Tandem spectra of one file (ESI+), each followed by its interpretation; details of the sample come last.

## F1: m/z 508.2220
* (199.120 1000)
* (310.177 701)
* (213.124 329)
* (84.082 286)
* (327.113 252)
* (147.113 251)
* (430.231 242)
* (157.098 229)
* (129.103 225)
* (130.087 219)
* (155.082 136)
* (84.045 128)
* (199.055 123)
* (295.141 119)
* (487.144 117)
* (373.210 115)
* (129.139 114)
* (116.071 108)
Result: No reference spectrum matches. No formula scored well. Small ions: 147.113 C6H15N2O2+, 130.087 C6H12NO2+, 129.139 C7H17N2+, 116.071 C5H10NO2+, 84.082 C5H10N+, 84.045 C4H6NO+. Possible markers: 84.082 (lysine or pipecolate immonium). It comes off at 8.4 min.

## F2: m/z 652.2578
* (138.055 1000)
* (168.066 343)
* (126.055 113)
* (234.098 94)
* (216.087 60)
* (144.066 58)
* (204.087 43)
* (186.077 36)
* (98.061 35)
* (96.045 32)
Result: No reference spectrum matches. Formula candidates: C26H42N3O16+, score 0.19. Small ions: 144.066 C6H10NO3+. It comes off at 8.5 min.

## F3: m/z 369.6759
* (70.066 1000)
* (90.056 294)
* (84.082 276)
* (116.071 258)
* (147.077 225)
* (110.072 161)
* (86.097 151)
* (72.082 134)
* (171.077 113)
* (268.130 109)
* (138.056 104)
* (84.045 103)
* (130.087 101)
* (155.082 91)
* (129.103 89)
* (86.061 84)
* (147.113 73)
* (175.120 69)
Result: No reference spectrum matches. No formula scored well. Small ions: 147.113 C6H15N2O2+, 147.077 C5H11N2O3+, 130.087 C6H12NO2+, 116.071 C5H10NO2+, 110.072 C5H8N3+, 90.056 C3H8NO2+, 86.097 C5H12N+, 86.061 C4H8NO+, 84.082 C5H10N+, 84.045 C4H6NO+, 72.082 C4H10N+, 70.066 C4H8N+. Possible markers: 110.072 (histidine immonium), 86.097 (leucine or isoleucine immonium), 84.082 (lysine or pipecolate immonium). It comes off at 8.5 min.

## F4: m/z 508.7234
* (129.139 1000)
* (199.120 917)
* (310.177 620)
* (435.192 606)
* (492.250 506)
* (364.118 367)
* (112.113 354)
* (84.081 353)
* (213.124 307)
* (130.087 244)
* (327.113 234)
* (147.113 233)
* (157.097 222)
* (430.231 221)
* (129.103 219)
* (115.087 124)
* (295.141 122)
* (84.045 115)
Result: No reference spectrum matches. No formula scored well. Small ions: 147.113 C6H15N2O2+, 129.139 C7H17N2+, 115.087 C5H11N2O+, 112.113 C7H14N+, 84.081 C5H10N+, 84.045 C4H6NO+. Possible markers: 84.081 (lysine or pipecolate immonium). It comes off at 8.5 min.

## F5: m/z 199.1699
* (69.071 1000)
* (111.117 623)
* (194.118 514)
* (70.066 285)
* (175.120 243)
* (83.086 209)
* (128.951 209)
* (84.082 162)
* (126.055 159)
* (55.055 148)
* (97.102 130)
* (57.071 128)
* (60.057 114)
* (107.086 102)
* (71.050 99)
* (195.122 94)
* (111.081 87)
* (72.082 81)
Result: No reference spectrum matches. No formula scored well. Small ions: 111.117 C8H15+, 111.081 C7H11O+, 97.102 C7H13+, 83.086 C6H11+, 71.050 C4H7O+, 69.071 C5H9+, 57.071 C4H9+, 55.055 C4H7+. It comes off at 8.5 min.

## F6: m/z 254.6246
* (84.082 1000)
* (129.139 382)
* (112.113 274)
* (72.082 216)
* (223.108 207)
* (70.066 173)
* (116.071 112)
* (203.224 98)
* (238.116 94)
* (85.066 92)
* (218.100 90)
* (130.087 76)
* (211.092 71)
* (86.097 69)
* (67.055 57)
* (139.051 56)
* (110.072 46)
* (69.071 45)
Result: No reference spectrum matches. No formula scored well. It comes off at 8.5 min.

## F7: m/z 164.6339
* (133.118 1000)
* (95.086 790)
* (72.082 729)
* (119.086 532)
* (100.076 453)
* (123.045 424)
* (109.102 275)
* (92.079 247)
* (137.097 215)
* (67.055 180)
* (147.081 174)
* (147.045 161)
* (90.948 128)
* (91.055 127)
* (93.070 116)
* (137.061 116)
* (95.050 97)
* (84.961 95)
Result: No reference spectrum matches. No formula scored well. It comes off at 8.5 min.

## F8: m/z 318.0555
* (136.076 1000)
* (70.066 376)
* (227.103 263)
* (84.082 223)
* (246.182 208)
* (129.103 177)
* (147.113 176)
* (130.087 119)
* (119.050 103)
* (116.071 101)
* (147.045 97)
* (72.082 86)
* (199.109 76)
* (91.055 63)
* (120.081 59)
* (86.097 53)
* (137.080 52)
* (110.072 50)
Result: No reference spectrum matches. Formula candidates: C14H12N3O4S+, score 0.34. Small ions: 120.081 C8H10N+, 116.071 C5H10NO2+, 91.055 C7H7+, 86.097 C5H12N+, 84.082 C5H10N+, 72.082 C4H10N+, 70.066 C4H8N+. Possible markers: 84.082 (lysine or pipecolate immonium), 70.066 (proline immonium). It comes off at 8.6 min.

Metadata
Species: Mus musculus
Mass spectrometer: Q-Exactive
Study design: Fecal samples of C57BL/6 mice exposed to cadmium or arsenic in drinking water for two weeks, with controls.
Sample: medium: drinking water; strain: C57BL/6; material: feces; method: nanoLC Q-Exactive positive DDA; time: 2 weeks exposure
Title: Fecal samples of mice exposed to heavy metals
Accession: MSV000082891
